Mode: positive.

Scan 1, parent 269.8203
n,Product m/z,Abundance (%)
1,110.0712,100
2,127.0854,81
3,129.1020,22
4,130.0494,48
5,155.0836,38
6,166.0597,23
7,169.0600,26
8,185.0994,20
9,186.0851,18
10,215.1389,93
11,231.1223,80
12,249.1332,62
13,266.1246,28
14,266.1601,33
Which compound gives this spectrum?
No formula scored well. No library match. Retention 119 s.

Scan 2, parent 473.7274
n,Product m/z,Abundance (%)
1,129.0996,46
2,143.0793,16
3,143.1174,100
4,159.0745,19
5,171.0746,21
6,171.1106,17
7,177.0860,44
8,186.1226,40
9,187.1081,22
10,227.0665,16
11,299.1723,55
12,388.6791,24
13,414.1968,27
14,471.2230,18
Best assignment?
Fragments with one fitting formula: 143.1174 C7H15N2O+. No formula scored well. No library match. Retention 119 s.

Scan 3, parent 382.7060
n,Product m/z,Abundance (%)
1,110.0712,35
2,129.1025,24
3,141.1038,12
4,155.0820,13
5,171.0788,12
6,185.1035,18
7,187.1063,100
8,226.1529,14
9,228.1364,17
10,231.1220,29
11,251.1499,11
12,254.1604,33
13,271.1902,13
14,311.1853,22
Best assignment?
No formula scored well. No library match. Retention 121 s.

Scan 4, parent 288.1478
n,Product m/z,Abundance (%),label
1,110.0697,11,C5H8N3+
2,125.0696,10,C6H9N2O+
3,129.1016,11,C6H13N2O+
4,143.1171,8,C7H15N2O+
5,153.0646,28,C7H9N2O2+
6,153.1021,38,C8H13N2O+
7,163.0860,13,C9H11N2O+
8,175.1127,8,
9,181.0963,73,C9H13N2O2+
10,182.0997,10,
11,201.1046,23,C9H17N2OS+ (C2H5N3O lost)
12,229.1002,100,C10H17N2O2S+ (CH5N3 lost)
13,230.1053,12,
14,288.1469,21,C11H22N5O2S+ (precursor)
Which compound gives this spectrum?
Likely formula C11H21N5O2S ([M+H]+, ion C11H22N5O2S+). Retention 124 s.
Ranked candidates for C11H21N5O2S [M+H]+: CSCCC1NC(=O)C(CCCNC(=N)N)NC1=O (in silico) 0.20; something else 0.80

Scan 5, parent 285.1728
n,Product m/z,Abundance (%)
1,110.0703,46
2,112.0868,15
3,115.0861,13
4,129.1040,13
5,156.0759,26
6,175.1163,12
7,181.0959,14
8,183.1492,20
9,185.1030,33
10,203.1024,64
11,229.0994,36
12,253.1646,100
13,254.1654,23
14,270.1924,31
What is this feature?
Fragments with one fitting formula: 115.0861 C5H11N2O+, 110.0703 C5H8N3+. Possible markers: 110.0703 (histidine immonium). No formula scored well. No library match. Retention 121 s.

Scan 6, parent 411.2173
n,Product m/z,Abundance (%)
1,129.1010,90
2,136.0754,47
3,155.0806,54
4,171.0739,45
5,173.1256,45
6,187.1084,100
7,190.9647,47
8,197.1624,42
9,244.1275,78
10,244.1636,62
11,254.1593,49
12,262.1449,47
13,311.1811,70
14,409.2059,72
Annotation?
Fragments with one fitting formula: 155.0806 C7H11N2O2+, 136.0754 C8H10NO+. Possible markers: 136.0754 (tyrosine immonium). No formula scored well. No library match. Retention 124 s.

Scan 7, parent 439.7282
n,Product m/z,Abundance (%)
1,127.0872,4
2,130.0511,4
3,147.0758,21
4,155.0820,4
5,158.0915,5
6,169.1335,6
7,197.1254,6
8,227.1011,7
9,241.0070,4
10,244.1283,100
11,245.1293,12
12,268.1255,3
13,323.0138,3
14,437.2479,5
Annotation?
Fragments with one fitting formula: 158.0915 C6H12N3O2+, 147.0758 C5H11N2O3+. No formula scored well. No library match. Retention 123 s.

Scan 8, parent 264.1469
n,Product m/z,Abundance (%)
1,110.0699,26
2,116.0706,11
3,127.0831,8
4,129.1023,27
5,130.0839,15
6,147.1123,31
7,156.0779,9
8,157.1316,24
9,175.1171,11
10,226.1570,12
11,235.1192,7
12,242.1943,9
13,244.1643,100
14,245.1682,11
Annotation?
Fragments with one fitting formula: 147.1123 C6H15N2O2+, 129.1023 C6H13N2O+, 116.0706 C5H10NO2+, 110.0699 C5H8N3+. Possible markers: 110.0699 (histidine immonium). No formula scored well. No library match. Retention 121 s.

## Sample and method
Source: Cutibacterium acnes
MS platform: maXis
Study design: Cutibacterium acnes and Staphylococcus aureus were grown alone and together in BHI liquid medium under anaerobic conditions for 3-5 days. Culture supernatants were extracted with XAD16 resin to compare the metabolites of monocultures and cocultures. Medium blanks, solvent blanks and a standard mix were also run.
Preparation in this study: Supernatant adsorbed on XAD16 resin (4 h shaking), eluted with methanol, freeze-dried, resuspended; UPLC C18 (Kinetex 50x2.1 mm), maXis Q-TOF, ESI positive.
Run details: method: C18 reversed phase, ESI positive, maXis Q-TOF; material: culture supernatant XAD16 extract; setting: anaerobic culture; treatment: monoculture; strain: KPA171202; medium: BHI liquid medium
Title: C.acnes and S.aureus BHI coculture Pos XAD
